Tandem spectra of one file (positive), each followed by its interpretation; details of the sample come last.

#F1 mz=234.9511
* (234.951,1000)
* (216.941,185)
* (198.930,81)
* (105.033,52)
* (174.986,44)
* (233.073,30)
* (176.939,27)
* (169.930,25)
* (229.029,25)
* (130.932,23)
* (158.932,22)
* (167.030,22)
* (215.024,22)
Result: Neutral losses: H2O to 216.941, 2 H2O to 198.930. No formula scored well. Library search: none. Observed at 139 s.

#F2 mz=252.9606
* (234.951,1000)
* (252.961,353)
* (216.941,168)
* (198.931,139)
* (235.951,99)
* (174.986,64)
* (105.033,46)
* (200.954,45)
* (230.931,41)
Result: Likely inorganic or metal-containing ion. Estimated probability 0.80. Observed at 169 s.

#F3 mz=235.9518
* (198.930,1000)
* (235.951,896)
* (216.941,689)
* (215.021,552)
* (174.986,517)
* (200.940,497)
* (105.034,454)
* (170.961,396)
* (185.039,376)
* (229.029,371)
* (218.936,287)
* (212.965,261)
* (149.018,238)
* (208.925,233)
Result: Likely inorganic or metal-containing ion. A better scan would help confirm this. Estimated probability 0.78. Observed at 163 s.

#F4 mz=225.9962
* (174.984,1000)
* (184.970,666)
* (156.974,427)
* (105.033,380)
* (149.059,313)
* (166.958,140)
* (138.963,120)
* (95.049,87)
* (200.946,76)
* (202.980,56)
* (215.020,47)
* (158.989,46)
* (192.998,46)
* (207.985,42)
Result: Likely metal adduct ion. Estimated probability 0.58. Observed at 159 s.

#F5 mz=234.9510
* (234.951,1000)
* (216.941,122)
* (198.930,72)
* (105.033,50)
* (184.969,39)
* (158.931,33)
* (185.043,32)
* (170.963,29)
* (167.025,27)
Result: Likely inorganic or metal-containing ion. Estimated probability 0.80. Observed at 172 s.

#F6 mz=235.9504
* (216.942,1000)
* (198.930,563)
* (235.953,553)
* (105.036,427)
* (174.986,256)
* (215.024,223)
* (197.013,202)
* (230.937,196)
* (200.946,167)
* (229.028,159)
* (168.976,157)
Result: Likely inorganic or metal-containing ion. Estimated probability 0.80. Observed at 151 s.

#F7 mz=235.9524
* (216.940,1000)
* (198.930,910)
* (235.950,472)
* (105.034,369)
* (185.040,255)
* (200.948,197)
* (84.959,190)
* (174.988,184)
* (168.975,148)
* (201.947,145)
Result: Likely inorganic or metal-containing ion. Estimated probability 0.80. Observed at 161 s.

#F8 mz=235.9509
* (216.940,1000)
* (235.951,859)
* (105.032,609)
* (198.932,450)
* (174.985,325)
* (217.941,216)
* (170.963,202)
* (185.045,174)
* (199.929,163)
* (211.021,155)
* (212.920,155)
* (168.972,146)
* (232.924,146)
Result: Likely inorganic or metal-containing ion. Estimated probability 0.80. Observed at 165 s.

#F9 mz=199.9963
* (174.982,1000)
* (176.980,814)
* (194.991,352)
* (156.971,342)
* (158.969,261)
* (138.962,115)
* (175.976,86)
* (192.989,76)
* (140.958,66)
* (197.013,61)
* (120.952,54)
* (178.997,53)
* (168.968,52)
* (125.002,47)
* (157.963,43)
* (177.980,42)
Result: Likely inorganic or metal-containing ion. Estimated probability 0.80. Observed at 148 s.

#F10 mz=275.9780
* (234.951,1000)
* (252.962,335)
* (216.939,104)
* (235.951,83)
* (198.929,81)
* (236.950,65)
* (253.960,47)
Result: Likely inorganic or metal-containing ion. Estimated probability 0.80. Observed at 171 s.

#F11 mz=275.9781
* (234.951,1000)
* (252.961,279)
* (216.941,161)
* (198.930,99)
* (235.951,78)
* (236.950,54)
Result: Likely inorganic or metal-containing ion. Estimated probability 0.80. Observed at 162 s.

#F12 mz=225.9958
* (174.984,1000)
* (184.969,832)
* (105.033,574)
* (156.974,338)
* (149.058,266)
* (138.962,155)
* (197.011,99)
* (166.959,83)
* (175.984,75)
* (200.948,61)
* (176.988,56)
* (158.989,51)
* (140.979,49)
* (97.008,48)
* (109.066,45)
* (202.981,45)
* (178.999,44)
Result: Likely metal adduct ion. Estimated probability 0.58. Observed at 166 s.

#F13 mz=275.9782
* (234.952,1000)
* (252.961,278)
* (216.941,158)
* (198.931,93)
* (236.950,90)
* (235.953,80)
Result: Likely inorganic or metal-containing ion. Estimated probability 0.80. Observed at 142 s.

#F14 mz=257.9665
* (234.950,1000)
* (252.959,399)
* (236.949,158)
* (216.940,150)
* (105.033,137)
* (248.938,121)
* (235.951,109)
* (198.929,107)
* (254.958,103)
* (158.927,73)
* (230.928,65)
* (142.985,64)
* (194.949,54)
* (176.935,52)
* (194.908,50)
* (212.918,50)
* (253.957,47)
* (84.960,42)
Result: Likely inorganic or metal-containing ion. Estimated probability 0.80. Observed at 167 s.

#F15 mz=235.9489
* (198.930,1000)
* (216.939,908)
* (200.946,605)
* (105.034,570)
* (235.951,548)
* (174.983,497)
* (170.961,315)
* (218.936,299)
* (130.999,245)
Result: Likely inorganic or metal-containing ion. Estimated probability 0.80. Observed at 167 s.

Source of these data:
MS platform: impact
This injection: run type: blank; method: C18 reverse phase, positive ESI, Bruker Maxis Impact
Data set: SEED Grants - - Fecal
MassIVE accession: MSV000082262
